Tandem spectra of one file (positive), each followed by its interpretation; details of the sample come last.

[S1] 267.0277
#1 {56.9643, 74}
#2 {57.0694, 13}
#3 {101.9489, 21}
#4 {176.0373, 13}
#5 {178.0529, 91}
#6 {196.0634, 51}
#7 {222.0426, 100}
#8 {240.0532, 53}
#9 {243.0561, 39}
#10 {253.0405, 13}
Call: Probably not a sample metabolite as such: calcium adduct ion, CaC9H11N2O5+. It comes off at 5.0 min.

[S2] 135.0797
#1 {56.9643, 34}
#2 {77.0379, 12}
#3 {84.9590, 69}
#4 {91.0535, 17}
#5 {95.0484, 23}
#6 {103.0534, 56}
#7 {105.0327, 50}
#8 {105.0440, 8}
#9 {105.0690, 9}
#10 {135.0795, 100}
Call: Ion C9H11O+, likely [M+H]+ of C9H10O; structure open. It comes off at 5.0 min.
Chance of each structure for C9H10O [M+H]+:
- 0.49 1-methoxyethenylbenzene, C=C(OC)c1ccccc1
- 0.09 1-methoxycubane, COC12C3C4C5C3C1C5C42
- 0.06 4-(methoxymethyl)cyclohepta-1,2,4,6-tetraene, COCC1=CC=CC=C=C1
- 0.36 something else
Peak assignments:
- m/z 77.0379 C6H5+ loss of C3H6O
- m/z 91.0535 C7H7+ loss of C2H4O
- m/z 95.0484 C6H7O+ loss of C3H4
- m/z 103.0534 C8H7+ loss of CH4O
- m/z 105.0327 C7H5O+ loss of C2H6
- m/z 105.0690 C8H9+ loss of CH2O
- m/z 135.0795 C9H11O+ (precursor)

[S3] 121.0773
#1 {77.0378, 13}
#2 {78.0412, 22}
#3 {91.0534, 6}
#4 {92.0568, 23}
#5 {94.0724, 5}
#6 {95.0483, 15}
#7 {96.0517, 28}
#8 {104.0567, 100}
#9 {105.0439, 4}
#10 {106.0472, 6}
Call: By mass alone: 77.0378 C6H5+. No confident formula. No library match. It comes off at 5.0 min.

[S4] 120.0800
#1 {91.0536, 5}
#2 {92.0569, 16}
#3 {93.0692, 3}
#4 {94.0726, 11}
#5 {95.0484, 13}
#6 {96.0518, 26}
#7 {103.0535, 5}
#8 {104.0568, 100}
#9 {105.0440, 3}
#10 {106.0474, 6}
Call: Composition C8H10N+; not identified further. A better scan would help confirm this. Much of the strong signal is not assigned to this ion. It comes off at 5.0 min.

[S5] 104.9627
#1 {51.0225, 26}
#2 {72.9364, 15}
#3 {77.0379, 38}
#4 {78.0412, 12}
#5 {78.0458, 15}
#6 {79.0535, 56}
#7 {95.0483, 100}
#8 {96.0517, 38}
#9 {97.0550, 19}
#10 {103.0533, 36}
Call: Probably not a sample metabolite as such: iron adduct ion, FeCH5O2+. A better scan would help confirm this. It comes off at 5.0 min.

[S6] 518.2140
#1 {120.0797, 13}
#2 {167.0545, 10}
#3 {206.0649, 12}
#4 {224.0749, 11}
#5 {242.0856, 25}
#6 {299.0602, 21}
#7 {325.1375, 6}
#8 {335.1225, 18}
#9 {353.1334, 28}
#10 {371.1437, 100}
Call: Likely siloxane background ion. A better scan would help confirm this. It comes off at 5.0 min.

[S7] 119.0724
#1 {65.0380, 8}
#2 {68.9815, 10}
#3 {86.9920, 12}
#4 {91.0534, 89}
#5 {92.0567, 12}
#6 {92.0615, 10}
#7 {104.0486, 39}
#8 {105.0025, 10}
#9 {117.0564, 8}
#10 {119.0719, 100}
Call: Mass differences fit HCN to 92.0615. By mass alone: 104.0486 C7H6N+, 91.0534 C7H7+, 65.0380 C5H5+. Commonly read as 91.0534 (benzyl or tropylium), though other structures fit. No confident formula. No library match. It comes off at 5.0 min.

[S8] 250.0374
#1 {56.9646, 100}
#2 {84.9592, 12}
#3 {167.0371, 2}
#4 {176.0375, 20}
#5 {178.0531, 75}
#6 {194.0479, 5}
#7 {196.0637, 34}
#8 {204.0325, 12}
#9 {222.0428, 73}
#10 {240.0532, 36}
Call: Probably not a sample metabolite as such: calcium adduct ion, CaC10H12NO4+. It comes off at 5.0 min.

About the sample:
Organism: Homo sapiens
Instrument: Orbitrap Fusion Lumos
Study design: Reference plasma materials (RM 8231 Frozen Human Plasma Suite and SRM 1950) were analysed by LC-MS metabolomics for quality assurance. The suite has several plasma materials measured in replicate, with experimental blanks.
Group: suite 2 material A
Method: C18 HSS T3, positive mode
Extract: cold ethanol protein precipitation
Material: plasma (NIST RM 8231 suite)
Dataset: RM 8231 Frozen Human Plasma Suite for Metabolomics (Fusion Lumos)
